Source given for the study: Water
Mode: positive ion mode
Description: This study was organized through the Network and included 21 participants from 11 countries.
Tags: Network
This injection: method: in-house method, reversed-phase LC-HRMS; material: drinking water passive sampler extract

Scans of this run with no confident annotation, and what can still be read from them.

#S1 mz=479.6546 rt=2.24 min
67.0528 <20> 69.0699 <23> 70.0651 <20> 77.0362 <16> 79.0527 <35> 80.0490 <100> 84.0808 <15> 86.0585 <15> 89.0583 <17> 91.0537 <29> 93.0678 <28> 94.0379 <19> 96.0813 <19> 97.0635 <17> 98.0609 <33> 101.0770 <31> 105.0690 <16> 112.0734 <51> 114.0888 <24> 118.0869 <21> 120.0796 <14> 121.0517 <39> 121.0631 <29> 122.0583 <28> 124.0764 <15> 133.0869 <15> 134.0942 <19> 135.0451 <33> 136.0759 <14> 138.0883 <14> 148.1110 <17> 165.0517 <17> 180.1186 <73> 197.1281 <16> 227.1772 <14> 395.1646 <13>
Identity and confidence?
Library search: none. No formula scored well. Low-mass fragments fit 136.0759 C8H10NO+, 96.0813 C6H10N+, 84.0808 C5H10N+, 70.0651 C4H8N+, 69.0699 C5H9+. Often a marker: 84.0808 (lysine or pipecolate immonium), 70.0651 (proline immonium); isomers are possible.

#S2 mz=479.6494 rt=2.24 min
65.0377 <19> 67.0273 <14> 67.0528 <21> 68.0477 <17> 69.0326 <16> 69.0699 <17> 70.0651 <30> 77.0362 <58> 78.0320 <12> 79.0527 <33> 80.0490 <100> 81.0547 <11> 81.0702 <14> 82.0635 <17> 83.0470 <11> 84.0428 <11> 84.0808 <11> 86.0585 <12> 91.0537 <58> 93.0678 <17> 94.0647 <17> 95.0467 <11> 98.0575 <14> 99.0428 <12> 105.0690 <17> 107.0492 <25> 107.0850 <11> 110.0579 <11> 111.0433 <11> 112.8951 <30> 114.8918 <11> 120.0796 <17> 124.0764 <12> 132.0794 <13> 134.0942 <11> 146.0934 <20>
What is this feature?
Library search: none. No formula scored well. Low-mass fragments fit 107.0492 C7H7O+, 94.0647 C6H8N+, 84.0808 C5H10N+, 81.0702 C6H9+, 70.0651 C4H8N+, 69.0699 C5H9+. Often a marker: 70.0651 (proline immonium); isomers are possible.

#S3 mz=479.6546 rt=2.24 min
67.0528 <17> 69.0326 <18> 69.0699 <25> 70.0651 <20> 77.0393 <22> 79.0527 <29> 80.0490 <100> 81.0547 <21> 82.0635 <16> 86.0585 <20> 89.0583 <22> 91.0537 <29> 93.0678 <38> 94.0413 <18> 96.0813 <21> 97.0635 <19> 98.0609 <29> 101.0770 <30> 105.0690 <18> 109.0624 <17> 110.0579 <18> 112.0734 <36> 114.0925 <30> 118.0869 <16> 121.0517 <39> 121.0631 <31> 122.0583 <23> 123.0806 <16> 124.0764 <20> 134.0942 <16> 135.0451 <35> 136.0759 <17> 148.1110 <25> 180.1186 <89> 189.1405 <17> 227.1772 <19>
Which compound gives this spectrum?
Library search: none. No formula scored well. Low-mass fragments fit 136.0759 C8H10NO+, 123.0806 C8H11O+, 96.0813 C6H10N+, 70.0651 C4H8N+, 69.0699 C5H9+. Often a marker: 136.0759 (tyrosine immonium), 70.0651 (proline immonium); isomers are possible.

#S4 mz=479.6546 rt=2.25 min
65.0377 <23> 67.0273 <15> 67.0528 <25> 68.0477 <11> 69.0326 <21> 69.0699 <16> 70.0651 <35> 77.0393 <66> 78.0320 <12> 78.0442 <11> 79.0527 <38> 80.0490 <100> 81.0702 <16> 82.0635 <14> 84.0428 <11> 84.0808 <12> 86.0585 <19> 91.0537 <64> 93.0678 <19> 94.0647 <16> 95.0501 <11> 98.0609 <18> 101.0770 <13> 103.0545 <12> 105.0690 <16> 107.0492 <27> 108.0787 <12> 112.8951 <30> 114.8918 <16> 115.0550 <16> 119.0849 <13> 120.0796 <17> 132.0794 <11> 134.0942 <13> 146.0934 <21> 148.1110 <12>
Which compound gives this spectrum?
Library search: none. No formula scored well. Low-mass fragments fit 107.0492 C7H7O+, 103.0545 C8H7+, 94.0647 C6H8N+, 84.0808 C5H10N+, 81.0702 C6H9+, 70.0651 C4H8N+, 69.0699 C5H9+. Often a marker: 70.0651 (proline immonium); isomers are possible.

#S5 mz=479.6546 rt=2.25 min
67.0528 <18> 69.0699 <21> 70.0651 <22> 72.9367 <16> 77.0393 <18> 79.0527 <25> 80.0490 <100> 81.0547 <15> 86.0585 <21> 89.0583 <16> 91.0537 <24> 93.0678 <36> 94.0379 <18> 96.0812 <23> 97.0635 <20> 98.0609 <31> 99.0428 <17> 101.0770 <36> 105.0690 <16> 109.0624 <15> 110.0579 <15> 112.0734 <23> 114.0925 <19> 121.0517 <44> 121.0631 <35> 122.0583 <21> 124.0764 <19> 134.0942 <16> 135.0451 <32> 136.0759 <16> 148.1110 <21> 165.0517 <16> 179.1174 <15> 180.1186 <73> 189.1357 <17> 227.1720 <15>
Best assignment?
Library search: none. No formula scored well. Low-mass fragments fit 136.0759 C8H10NO+, 96.0812 C6H10N+, 70.0651 C4H8N+, 69.0699 C5H9+. Often a marker: 136.0759 (tyrosine immonium), 70.0651 (proline immonium); isomers are possible.

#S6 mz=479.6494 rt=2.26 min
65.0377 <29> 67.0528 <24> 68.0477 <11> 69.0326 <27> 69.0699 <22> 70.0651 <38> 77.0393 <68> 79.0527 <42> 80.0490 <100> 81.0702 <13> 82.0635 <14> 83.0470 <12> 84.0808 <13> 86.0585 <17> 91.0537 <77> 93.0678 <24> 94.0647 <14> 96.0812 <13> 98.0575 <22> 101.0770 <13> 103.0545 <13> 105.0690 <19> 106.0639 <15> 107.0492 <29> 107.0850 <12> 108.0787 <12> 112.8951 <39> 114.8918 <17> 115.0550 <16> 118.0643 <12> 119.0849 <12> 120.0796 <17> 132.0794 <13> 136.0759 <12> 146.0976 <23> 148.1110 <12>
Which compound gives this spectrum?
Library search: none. No formula scored well. Low-mass fragments fit 136.0759 C8H10NO+, 107.0492 C7H7O+, 103.0545 C8H7+, 96.0812 C6H10N+, 94.0647 C6H8N+, 84.0808 C5H10N+, 81.0702 C6H9+, 70.0651 C4H8N+, 69.0699 C5H9+. Often a marker: 70.0651 (proline immonium); isomers are possible.

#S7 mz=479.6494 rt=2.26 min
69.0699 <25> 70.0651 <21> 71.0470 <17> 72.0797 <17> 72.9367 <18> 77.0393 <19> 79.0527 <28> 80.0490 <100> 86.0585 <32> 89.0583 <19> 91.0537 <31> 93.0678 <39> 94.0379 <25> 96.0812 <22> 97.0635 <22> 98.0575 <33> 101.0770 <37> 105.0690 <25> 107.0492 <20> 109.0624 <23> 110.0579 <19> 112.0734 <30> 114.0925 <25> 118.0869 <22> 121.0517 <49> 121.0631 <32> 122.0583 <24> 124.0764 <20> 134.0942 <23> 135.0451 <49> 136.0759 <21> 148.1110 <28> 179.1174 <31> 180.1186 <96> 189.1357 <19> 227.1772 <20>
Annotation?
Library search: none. No formula scored well. Low-mass fragments fit 136.0759 C8H10NO+, 107.0492 C7H7O+, 96.0812 C6H10N+, 70.0651 C4H8N+, 69.0699 C5H9+. Often a marker: 136.0759 (tyrosine immonium), 70.0651 (proline immonium); isomers are possible.

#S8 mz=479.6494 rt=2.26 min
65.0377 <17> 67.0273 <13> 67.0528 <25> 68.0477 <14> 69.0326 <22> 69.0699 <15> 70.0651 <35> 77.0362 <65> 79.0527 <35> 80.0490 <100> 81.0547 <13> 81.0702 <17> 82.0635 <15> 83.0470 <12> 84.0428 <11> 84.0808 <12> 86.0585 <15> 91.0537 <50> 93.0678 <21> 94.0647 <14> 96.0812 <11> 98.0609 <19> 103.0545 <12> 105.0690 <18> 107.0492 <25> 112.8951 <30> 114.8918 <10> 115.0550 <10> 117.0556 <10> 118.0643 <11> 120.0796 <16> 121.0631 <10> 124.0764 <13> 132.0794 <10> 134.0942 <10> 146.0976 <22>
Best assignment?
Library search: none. No formula scored well. Low-mass fragments fit 107.0492 C7H7O+, 103.0545 C8H7+, 96.0812 C6H10N+, 94.0647 C6H8N+, 84.0808 C5H10N+, 81.0702 C6H9+, 70.0651 C4H8N+, 69.0699 C5H9+. Often a marker: 70.0651 (proline immonium); isomers are possible.

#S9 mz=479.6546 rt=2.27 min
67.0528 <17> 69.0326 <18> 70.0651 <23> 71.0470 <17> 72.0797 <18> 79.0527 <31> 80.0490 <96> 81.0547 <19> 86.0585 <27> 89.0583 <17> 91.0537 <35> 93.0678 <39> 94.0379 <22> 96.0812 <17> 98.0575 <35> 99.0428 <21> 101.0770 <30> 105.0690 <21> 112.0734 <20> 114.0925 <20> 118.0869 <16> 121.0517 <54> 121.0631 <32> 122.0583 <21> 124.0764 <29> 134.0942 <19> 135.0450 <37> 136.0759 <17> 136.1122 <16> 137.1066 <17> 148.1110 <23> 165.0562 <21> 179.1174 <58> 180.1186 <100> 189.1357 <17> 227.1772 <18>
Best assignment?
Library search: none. No formula scored well. Low-mass fragments fit 136.1122 C9H14N+, 136.0759 C8H10NO+, 96.0812 C6H10N+, 70.0651 C4H8N+. Often a marker: 136.0759 (tyrosine immonium), 70.0651 (proline immonium); isomers are possible.

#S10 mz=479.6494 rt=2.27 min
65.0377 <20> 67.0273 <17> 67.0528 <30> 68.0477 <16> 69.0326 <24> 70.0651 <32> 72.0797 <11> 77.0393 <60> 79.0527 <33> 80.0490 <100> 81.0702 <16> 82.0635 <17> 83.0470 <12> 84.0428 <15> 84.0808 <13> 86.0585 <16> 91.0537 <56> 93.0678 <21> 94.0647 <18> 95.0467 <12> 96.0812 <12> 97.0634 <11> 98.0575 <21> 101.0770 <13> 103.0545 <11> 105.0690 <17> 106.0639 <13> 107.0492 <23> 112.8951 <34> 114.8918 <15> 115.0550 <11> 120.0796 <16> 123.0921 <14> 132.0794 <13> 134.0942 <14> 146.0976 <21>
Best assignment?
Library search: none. No formula scored well. Low-mass fragments fit 123.0921 C7H11N2+, 107.0492 C7H7O+, 103.0545 C8H7+, 96.0812 C6H10N+, 94.0647 C6H8N+, 84.0808 C5H10N+, 81.0702 C6H9+, 70.0651 C4H8N+. Often a marker: 70.0651 (proline immonium); isomers are possible.

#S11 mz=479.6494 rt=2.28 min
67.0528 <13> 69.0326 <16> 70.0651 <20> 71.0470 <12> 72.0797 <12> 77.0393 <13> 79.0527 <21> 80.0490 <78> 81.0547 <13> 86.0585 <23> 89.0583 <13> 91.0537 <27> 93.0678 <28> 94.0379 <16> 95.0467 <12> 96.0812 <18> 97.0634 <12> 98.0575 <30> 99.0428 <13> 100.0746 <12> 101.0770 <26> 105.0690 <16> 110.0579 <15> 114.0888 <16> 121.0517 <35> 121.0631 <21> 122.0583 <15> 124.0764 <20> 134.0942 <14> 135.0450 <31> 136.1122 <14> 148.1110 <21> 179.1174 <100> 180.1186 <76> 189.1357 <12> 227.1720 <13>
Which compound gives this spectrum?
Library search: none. No formula scored well. Low-mass fragments fit 136.1122 C9H14N+, 96.0812 C6H10N+, 70.0651 C4H8N+. Often a marker: 70.0651 (proline immonium); isomers are possible.

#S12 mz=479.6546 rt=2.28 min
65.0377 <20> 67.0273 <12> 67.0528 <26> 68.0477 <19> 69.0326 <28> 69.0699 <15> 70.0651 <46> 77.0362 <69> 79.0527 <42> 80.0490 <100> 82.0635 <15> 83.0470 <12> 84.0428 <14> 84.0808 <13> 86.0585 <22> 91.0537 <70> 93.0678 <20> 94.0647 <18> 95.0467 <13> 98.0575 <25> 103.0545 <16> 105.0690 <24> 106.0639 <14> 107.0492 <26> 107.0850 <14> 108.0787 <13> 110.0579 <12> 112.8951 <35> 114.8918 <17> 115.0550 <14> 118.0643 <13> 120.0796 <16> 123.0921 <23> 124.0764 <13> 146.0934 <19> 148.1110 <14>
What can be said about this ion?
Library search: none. No formula scored well. Low-mass fragments fit 123.0921 C7H11N2+, 107.0492 C7H7O+, 103.0545 C8H7+, 94.0647 C6H8N+, 84.0808 C5H10N+, 70.0651 C4H8N+, 69.0699 C5H9+. Often a marker: 70.0651 (proline immonium); isomers are possible.

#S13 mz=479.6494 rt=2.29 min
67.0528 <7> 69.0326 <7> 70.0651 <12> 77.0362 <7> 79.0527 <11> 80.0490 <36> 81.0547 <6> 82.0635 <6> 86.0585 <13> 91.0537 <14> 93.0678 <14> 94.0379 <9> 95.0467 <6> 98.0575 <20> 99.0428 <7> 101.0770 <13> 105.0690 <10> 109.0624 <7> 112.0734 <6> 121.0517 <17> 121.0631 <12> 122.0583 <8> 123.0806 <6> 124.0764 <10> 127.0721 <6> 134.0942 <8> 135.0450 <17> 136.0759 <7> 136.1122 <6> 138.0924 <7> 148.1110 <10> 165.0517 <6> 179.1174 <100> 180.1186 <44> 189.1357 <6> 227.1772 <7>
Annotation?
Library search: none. No formula scored well. Low-mass fragments fit 136.1122 C9H14N+, 136.0759 C8H10NO+, 123.0806 C8H11O+, 70.0651 C4H8N+.

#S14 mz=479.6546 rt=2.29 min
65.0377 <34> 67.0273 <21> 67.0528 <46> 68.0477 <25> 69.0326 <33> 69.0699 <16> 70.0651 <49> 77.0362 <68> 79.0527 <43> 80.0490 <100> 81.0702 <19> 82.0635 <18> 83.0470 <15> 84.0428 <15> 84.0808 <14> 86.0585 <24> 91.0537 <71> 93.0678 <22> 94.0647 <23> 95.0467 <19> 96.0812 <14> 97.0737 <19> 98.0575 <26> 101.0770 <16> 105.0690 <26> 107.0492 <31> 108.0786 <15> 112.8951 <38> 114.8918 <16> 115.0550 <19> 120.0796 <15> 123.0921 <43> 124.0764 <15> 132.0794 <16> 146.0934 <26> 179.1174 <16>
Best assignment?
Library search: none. No formula scored well. Low-mass fragments fit 123.0921 C7H11N2+, 107.0492 C7H7O+, 96.0812 C6H10N+, 94.0647 C6H8N+, 84.0808 C5H10N+, 81.0702 C6H9+, 70.0651 C4H8N+, 69.0699 C5H9+. Often a marker: 70.0651 (proline immonium); isomers are possible.

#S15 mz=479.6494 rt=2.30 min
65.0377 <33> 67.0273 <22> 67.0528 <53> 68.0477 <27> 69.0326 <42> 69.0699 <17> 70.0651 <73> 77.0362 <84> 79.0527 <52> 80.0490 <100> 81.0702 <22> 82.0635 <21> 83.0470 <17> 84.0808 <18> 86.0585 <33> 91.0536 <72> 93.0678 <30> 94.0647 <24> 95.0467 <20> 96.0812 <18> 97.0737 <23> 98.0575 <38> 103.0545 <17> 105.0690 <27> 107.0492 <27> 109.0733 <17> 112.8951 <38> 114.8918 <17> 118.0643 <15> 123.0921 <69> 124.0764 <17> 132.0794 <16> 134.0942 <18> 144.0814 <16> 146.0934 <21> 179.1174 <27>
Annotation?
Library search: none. No formula scored well. Low-mass fragments fit 123.0921 C7H11N2+, 107.0492 C7H7O+, 103.0545 C8H7+, 96.0812 C6H10N+, 94.0647 C6H8N+, 84.0808 C5H10N+, 81.0702 C6H9+, 70.0651 C4H8N+, 69.0699 C5H9+. Often a marker: 84.0808 (lysine or pipecolate immonium), 70.0651 (proline immonium); isomers are possible.

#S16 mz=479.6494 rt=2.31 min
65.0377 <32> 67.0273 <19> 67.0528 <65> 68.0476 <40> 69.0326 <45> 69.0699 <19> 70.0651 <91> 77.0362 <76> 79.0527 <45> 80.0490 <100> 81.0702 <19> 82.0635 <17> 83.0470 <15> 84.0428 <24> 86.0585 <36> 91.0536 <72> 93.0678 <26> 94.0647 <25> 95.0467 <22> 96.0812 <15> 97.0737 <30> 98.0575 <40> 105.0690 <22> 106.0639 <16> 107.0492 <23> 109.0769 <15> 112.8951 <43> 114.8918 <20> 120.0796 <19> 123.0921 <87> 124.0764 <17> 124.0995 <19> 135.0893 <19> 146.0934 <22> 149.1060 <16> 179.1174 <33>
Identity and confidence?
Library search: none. No formula scored well. Low-mass fragments fit 123.0921 C7H11N2+, 107.0492 C7H7O+, 96.0812 C6H10N+, 94.0647 C6H8N+, 81.0702 C6H9+, 70.0651 C4H8N+, 69.0699 C5H9+. Often a marker: 70.0651 (proline immonium); isomers are possible.
